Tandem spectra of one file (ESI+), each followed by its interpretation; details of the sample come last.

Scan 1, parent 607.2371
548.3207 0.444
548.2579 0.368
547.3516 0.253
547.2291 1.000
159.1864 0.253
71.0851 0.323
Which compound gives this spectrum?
Tentative composition C28H40NaO13+. A better scan would help confirm this. Retention 1181 s.

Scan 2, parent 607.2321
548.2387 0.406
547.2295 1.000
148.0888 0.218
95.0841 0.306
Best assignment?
Tentative composition C28H40NaO13+. A better scan would help confirm this. Retention 1181 s.

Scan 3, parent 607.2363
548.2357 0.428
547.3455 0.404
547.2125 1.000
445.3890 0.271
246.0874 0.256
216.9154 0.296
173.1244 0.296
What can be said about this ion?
Neutral losses: C2H4O2 to 547.2125. Tentative composition C28H40NaO13+. A better scan would help confirm this. Retention 1182 s.

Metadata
Sample origin: Eremophila exilifolia
Acquired on: micrOTOF-Q II
Preparation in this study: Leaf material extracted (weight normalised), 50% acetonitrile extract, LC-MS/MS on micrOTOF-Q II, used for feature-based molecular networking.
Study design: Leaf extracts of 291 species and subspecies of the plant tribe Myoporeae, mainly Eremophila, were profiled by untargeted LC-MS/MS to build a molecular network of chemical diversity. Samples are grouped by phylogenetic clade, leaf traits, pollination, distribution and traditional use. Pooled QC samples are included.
Run details: phylogenetic clade: h; setting: eremean; material: leaf extract
Project: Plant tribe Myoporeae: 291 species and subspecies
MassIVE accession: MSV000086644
